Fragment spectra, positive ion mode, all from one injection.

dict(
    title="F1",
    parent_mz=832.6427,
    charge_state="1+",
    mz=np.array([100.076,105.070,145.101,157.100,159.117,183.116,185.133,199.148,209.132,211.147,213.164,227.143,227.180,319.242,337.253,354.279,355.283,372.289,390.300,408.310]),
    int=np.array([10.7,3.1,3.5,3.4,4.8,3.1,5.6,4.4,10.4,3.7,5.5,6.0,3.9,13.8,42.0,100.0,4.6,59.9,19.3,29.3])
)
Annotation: Tentative composition C48H86N3O8+. Another ion of the same compound would help confirm this. RT 3.2 min.
Fragment ions: 100.076 C5H10NO+; 159.117 C12H15+; 185.133 C14H17+; 199.148 C15H19+; 209.132 C16H17+; 213.164 C16H21+; 227.143 C16H19O+; 319.242 C24H31+; 337.253 C24H33O+; 354.279 C24H36NO+; 372.289 C24H38NO2+; 390.300 C24H40NO3+; 408.310 C24H42NO4+

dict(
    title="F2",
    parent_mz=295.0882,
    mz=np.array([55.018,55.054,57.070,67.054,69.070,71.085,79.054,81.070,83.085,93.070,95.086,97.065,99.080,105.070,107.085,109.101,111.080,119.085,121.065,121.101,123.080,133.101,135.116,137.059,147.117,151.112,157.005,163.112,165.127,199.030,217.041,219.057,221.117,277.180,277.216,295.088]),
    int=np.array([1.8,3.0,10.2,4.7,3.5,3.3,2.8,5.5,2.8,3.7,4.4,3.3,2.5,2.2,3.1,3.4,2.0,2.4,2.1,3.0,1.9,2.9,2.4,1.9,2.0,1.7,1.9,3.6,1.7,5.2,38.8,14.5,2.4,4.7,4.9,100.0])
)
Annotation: Likely formula C18H15O2P ([M+H]+, ion C18H16O2P+). RT 3.3 min.
Fragment ions: 217.041 C12H10O2P+ loss of C6H6; 219.057 C12H12O2P+ loss of C6H4; 295.088 precursor
Structure candidates for C18H15O2P [M+H]+, most likely first: O=P(c1ccccc1)(c1ccccc1)c1ccccc1O: 0.24; Phenol, 4-(diphenylphosphinyl)-, O=P(c1ccccc1)(c1ccccc1)c1ccc(O)cc1: 0.14; not listed: 0.62

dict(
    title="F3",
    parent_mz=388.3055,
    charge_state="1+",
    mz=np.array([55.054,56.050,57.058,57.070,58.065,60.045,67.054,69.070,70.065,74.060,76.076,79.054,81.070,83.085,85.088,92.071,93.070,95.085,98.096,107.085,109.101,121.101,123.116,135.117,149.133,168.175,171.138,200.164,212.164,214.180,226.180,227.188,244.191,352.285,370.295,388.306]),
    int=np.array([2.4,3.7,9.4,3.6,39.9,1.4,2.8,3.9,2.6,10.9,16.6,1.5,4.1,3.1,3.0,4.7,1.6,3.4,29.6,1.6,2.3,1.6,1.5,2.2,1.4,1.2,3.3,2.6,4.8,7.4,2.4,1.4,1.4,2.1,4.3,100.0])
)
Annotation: Tentative composition C21H42NO5+. This scan alone may not settle the call. RT 3.3 min.
Fragment ions: 55.054 C4H7+; 56.050 C3H6N+; 57.070 C4H9+; 58.065 C3H8N+; 67.054 C5H7+; 69.070 C5H9+; 70.065 C4H8N+; 74.060 C3H8NO+; 76.076 C3H10NO+; 81.070 C6H9+; 83.085 C6H11+; 92.071 C3H10NO2+; 95.085 C7H11+; 98.096 C6H12N+; 107.085 C8H11+; 109.101 C8H13+; 135.117 C10H15+; 171.138 C10H19O2+; 200.164 C11H22NO2+ loss of C10H20O3; 212.164 C12H22NO2+ loss of C9H20O3; 214.180 C12H24NO2+ loss of C9H18O3; 226.180 C13H24NO2+ loss of C8H18O3; 352.285 C21H38NO3+ loss of 2 H2O; 370.295 C21H40NO4+ loss of H2O; 388.306 precursor

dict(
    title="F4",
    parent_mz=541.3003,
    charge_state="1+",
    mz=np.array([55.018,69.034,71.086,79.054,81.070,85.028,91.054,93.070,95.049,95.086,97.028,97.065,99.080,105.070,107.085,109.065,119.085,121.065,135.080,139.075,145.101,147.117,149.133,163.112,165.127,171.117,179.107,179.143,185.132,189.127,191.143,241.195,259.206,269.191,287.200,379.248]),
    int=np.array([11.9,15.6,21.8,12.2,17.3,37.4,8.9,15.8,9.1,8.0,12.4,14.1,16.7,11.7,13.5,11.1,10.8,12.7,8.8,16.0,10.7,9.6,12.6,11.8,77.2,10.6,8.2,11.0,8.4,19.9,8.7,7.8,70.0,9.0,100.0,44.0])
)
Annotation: Tentative composition C28H45O10+. RT 3.4 min.
Fragment ions: 55.018 C3H3O+; 69.034 C4H5O+; 71.086 C5H11+; 79.054 C6H7+; 81.070 C6H9+; 85.028 C4H5O2+; 91.054 C7H7+; 93.070 C7H9+; 95.049 C6H7O+; 95.086 C7H11+; 97.028 C5H5O2+; 97.065 C6H9O+; 99.080 C6H11O+; 105.070 C8H9+; 107.085 C8H11+; 109.065 C7H9O+; 119.085 C9H11+; 121.065 C8H9O+; 135.080 C9H11O+; 139.075 C8H11O2+; 145.101 C11H13+; 147.117 C11H15+; 149.133 C11H17+; 163.112 C11H15O+; 165.127 C11H17O+; 171.117 C13H15+; 179.107 C11H15O2+; 179.143 C12H19O+; 185.132 C14H17+; 189.127 C13H17O+; 191.143 C13H19O+; 241.195 C18H25+; 259.206 C18H27O+; 269.191 C19H25O+; 287.200 C19H27O2+; 379.248 C22H35O5+ loss of C6H10O5

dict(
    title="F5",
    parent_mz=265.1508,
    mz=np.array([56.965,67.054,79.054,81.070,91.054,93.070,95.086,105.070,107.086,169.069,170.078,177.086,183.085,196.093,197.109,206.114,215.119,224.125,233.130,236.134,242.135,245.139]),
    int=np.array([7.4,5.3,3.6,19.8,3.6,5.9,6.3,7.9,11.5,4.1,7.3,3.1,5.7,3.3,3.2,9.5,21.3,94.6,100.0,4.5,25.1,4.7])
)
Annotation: Small ions: 107.086 C8H11+, 95.086 C7H11+, 93.070 C7H9+, 81.070 C6H9+, 67.054 C5H7+. No confident formula. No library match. RT 3.4 min.

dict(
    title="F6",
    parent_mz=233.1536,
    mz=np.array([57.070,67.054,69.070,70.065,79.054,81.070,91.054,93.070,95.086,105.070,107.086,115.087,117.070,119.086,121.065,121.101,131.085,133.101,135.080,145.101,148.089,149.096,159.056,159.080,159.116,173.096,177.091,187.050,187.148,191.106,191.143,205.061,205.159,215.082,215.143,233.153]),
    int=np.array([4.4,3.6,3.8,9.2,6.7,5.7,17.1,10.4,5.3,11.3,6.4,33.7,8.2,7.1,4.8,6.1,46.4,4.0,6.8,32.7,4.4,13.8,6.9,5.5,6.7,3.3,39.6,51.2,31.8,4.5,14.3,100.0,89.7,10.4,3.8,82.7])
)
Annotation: Composition C15H21O2+; not identified further. RT 3.4 min.
Fragment ions: 57.070 C4H9+ loss of C11H12O2; 79.054 C6H7+ loss of C9H14O2; 81.070 C6H9+ loss of C9H12O2; 91.054 C7H7+ loss of C8H14O2; 93.070 C7H9+ loss of C8H12O2; 95.086 C7H11+ loss of C8H10O2; 105.070 C8H9+ loss of C7H12O2; 107.086 C8H11+ loss of C7H10O2; 117.070 C9H9+ loss of C6H12O2; 119.086 C9H11+ loss of C6H10O2; 121.065 C8H9O+ loss of C7H12O; 131.085 C10H11+ loss of C5H10O2; 133.101 C10H13+ loss of C5H8O2; 135.080 C9H11O+ loss of C6H10O; 145.101 C11H13+ loss of C4H8O2; 149.096 C10H13O+ loss of C5H8O; 159.080 C11H11O+ loss of C4H10O; 159.116 C12H15+ loss of C3H6O2; 177.091 C11H13O2+ loss of C4H8; 187.148 C14H19+ loss of CH2O2; 191.106 C12H15O2+ loss of C3H6; 191.143 C13H19O+ loss of C2H2O; 205.159 C14H21O+ loss of CO; 233.153 precursor
Structure candidates for C15H20O2 [M+H]+, most likely first: C=C1C2=C(C)C(=O)OC2CC2(C)CCCCC12: 0.07; Isovelleral, CC1(C)CC2C=C(C=O)C3(C=O)CC3(C)C2C1: 0.07; not listed: 0.86

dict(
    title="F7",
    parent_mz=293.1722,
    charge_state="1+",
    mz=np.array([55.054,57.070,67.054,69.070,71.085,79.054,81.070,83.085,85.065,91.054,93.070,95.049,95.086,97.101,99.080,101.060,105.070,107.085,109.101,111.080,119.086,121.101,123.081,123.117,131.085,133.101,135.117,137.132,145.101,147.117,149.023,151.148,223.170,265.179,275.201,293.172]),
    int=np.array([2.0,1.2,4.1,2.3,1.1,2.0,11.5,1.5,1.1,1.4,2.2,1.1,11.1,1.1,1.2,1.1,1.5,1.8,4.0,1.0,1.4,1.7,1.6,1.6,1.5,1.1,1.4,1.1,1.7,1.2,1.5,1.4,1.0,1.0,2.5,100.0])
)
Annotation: Tentative composition C15H26NaO4+. Another ion of the same compound would help confirm this. RT 3.5 min.
Fragment ions: 55.054 C4H7+; 57.070 C4H9+; 67.054 C5H7+; 69.070 C5H9+; 71.085 C5H11+; 79.054 C6H7+; 81.070 C6H9+; 83.085 C6H11+; 85.065 C5H9O+; 91.054 C7H7+; 93.070 C7H9+; 95.049 C6H7O+ loss of C9H19NaO3; 95.086 C7H11+ loss of C8H15NaO4; 97.101 C7H13+ loss of C8H13NaO4; 99.080 C6H11O+ loss of C9H15NaO3; 101.060 C5H9O2+ loss of C10H17NaO2; 105.070 C8H9+ loss of C7H17NaO4; 107.085 C8H11+ loss of C7H15NaO4; 109.101 C8H13+ loss of C7H13NaO4; 111.080 C7H11O+ loss of C8H15NaO3; 119.086 C9H11+ loss of C6H15NaO4; 123.081 C8H11O+ loss of C7H15NaO3; 123.117 C9H15+ loss of C6H11NaO4; 131.085 C10H11+ loss of C5H15NaO4; 133.101 C10H13+ loss of C5H13NaO4; 135.117 C10H15+ loss of C5H11NaO4; 137.132 C10H17+ loss of C5H9NaO4; 145.101 C11H13+ loss of C4H13NaO4; 147.117 C11H15+ loss of C4H11NaO4; 151.148 C11H19+ loss of C4H7NaO4; 223.170 C14H23O2+ loss of CH3NaO2; 293.172 precursor

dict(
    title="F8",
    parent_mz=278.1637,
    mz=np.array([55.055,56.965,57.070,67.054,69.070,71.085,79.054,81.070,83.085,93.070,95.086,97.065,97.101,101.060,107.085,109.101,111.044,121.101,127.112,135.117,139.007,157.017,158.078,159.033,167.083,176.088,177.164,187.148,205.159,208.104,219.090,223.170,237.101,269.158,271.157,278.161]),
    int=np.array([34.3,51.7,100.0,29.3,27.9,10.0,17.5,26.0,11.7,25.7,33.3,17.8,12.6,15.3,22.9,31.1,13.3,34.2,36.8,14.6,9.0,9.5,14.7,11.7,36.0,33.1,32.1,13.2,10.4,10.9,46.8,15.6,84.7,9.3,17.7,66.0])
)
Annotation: Neutral losses: C3H9N to 219.090. Small ions: 135.117 C10H15+, 109.101 C8H13+, 107.085 C8H11+, 101.060 C5H9O2+, 97.101 C7H13+, 97.065 C6H9O+, 95.086 C7H11+, 93.070 C7H9+, 83.085 C6H11+, 81.070 C6H9+, 79.054 C6H7+, 71.085 C5H11+, 69.070 C5H9+, 67.054 C5H7+, 57.070 C4H9+, 55.055 C4H7+. No confident formula. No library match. RT 3.5 min.

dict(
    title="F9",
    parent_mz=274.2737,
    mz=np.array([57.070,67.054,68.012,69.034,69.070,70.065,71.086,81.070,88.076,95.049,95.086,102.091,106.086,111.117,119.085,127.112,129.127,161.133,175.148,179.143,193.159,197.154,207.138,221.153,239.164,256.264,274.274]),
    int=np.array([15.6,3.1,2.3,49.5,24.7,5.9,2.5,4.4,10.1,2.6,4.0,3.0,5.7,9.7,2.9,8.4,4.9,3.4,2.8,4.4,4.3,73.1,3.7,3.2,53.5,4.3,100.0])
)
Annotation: Tentative composition C16H36NO2+. RT 3.6 min.

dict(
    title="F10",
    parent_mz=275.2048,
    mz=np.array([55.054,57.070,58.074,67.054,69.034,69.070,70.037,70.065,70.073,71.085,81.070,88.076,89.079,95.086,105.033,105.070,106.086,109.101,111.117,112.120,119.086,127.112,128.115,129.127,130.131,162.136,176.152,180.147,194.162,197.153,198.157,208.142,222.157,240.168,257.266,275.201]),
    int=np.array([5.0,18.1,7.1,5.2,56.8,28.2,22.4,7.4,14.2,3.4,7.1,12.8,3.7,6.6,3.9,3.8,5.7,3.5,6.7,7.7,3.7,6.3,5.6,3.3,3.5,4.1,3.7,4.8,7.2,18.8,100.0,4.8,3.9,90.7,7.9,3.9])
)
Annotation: Tentative composition C14H28NO4+. The selected precursor is its M+1 isotope peak. RT 3.6 min.

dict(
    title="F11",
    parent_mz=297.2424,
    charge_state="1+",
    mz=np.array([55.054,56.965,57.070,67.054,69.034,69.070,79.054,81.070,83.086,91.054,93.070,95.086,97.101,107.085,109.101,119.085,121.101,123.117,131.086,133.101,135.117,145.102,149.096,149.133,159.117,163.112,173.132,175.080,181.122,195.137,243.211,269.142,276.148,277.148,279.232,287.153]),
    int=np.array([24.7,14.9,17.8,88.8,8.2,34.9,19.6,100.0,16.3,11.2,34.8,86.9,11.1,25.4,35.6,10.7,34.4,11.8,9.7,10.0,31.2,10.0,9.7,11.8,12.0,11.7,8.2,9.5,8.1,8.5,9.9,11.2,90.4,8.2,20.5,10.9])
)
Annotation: Tentatively the lipid FA 18:1;O2 (C18H34O4, [M+H-H2O]+). RT 3.7 min.
Fragment ions: 55.054 C4H7+; 57.070 C4H9+; 67.054 C5H7+; 69.034 C4H5O+; 69.070 C5H9+; 79.054 C6H7+; 81.070 C6H9+; 83.086 C6H11+; 91.054 C7H7+; 93.070 C7H9+; 95.086 C7H11+; 97.101 C7H13+; 107.085 C8H11+ loss of C10H22O3; 109.101 C8H13+ loss of C10H20O3; 119.085 C9H11+ loss of C9H22O3; 123.117 C9H15+ loss of C9H18O3; 131.086 C10H11+ loss of C8H22O3; 133.101 C10H13+ loss of C8H20O3; 135.117 C10H15+ loss of C8H18O3; 145.102 C11H13+ loss of C7H20O3; 149.096 C10H13O+ loss of C8H20O2; 149.133 C11H17+ loss of C7H16O3; 159.117 C12H15+ loss of C6H18O3; 163.112 C11H15O+ loss of C7H18O2; 181.122 C11H17O2+ loss of C7H16O; 195.137 C12H19O2+ loss of C6H14O; 243.211 C18H27+ loss of 3 H2O; 279.232 C18H31O2+ loss of H2O

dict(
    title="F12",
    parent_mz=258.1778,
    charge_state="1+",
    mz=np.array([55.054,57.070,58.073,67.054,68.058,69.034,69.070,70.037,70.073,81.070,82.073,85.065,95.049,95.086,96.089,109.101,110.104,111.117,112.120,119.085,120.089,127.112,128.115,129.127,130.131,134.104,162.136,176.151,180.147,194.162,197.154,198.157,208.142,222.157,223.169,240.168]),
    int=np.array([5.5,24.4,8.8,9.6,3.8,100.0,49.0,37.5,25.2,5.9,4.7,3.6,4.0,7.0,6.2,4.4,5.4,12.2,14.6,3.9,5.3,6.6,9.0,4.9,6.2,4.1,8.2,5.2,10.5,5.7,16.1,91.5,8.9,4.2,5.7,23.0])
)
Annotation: Tentative composition C14H25O4+. The selected precursor is its M+1 isotope peak. RT 3.7 min.

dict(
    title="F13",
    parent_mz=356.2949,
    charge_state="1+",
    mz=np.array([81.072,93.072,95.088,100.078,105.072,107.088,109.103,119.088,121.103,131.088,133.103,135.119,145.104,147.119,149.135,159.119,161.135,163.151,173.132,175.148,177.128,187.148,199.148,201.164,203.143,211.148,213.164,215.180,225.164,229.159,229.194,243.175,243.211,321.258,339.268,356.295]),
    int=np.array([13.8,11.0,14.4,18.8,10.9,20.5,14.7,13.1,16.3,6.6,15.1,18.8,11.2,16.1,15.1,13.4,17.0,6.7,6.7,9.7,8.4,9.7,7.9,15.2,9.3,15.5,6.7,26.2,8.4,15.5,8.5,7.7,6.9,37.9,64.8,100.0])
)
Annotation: Likely formula C24H41NO3 ([M+H-2H2O]+, ion C24H38NO+). Class: Steroids and steroid derivatives. This scan alone may not settle the call. RT 3.7 min.
Fragment ions: 173.132 C13H17+ loss of C11H21NO; 175.148 C13H19+ loss of C11H19NO; 177.128 C12H17O+ loss of C12H21N; 187.148 C14H19+ loss of C10H19NO; 199.148 C15H19+ loss of C9H19NO; 201.164 C15H21+ loss of C9H17NO; 203.143 C14H19O+ loss of C10H19N; 211.148 C16H19+ loss of C8H19NO; 213.164 C16H21+ loss of C8H17NO; 215.180 C16H23+ loss of C8H15NO; 225.164 C17H21+ loss of C7H17NO; 229.159 C16H21O+ loss of C8H17N; 229.194 C17H25+ loss of C7H13NO; 243.175 C17H23O+ loss of C7H15N; 243.211 C18H27+ loss of C6H11NO; 321.258 C24H33+ loss of H2O + NH3; 339.268 C24H35O+ loss of NH3; 356.295 precursor
Structure candidates, most likely first: CC(CCC(N)=O)C1CCC2C3C(O)CC4CC(O)CCC4(C)C3CCC12C as [M+H-2H2O]+: 0.13; CC(CCC(N)=O)C1CCC2C3CC(O)C4CC(O)CCC4(C)C3CCC12C as [M+H-2H2O]+ (in silico): 0.09; CC(CCC(N)=O)C1CCC2C3=CCC4CC(O)CCC4(C)C3CCC21C as [M+H-H2O]+: 0.08; not listed: 0.70

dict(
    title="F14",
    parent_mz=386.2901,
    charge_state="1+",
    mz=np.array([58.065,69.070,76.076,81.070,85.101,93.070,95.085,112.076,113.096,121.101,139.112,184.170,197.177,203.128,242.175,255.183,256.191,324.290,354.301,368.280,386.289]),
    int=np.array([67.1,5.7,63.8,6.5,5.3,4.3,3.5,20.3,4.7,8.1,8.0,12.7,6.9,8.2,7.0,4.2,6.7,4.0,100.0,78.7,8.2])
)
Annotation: Likely formula C21H39NO5 ([M+H]+, ion C21H40NO5+). RT 3.7 min.
Fragment ions: 58.065 C3H8N+; 69.070 C5H9+; 76.076 C3H10NO+; 81.070 C6H9+; 85.101 C6H13+; 93.070 C7H9+; 112.076 C6H10NO+; 113.096 C7H13O+; 139.112 C9H15O+; 184.170 C11H22NO+; 203.128 C10H19O4+ loss of C11H21NO; 242.175 C13H24NO3+ loss of C8H16O2; 256.191 C14H26NO3+ loss of C7H14O2; 324.290 C20H38NO2+ loss of CH2O3; 368.280 C21H38NO4+ loss of H2O; 386.289 precursor

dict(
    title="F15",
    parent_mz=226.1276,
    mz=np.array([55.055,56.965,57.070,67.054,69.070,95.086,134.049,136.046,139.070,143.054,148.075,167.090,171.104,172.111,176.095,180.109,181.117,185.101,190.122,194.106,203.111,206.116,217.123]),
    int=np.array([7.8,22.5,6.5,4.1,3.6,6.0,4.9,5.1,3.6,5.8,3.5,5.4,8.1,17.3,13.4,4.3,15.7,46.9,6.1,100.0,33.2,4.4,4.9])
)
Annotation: Small ions: 95.086 C7H11+, 57.070 C4H9+, 55.055 C4H7+. No confident formula. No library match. RT 3.8 min.

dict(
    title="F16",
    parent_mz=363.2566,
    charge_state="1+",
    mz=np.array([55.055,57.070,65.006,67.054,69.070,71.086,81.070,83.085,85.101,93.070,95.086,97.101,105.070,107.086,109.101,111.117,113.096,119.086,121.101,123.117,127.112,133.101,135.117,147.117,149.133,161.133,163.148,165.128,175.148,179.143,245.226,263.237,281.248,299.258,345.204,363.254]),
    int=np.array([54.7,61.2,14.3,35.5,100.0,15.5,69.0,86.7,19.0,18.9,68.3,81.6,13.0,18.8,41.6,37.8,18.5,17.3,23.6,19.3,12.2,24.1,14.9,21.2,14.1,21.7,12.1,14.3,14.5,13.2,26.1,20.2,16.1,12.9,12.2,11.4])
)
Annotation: Small ions: 163.148 C12H19+, 161.133 C12H17+, 149.133 C11H17+, 147.117 C11H15+, 135.117 C10H15+, 133.101 C10H13+, 127.112 C8H15O+, 123.117 C9H15+, 119.086 C9H11+, 113.096 C7H13O+, 111.117 C8H15+, 109.101 C8H13+, 107.086 C8H11+, 105.070 C8H9+, 97.101 C7H13+, 95.086 C7H11+, 93.070 C7H9+, 85.101 C6H13+, 83.085 C6H11+, 81.070 C6H9+, 71.086 C5H11+, 69.070 C5H9+, 67.054 C5H7+, 57.070 C4H9+, 55.055 C4H7+. Formula candidates: C19H39O4S+, score 0.45. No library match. RT 3.8 min.

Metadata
Source: Labrenzia alba
MS platform: Q Exactive Plus
Preparation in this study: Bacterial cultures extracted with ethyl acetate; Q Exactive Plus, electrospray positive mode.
Sample: extract: ethyl acetate; method: Q Exactive Plus, positive ESI; material: bacterial culture extract from marine coral isolate
Study: 18 Bacterial Strains 03092020
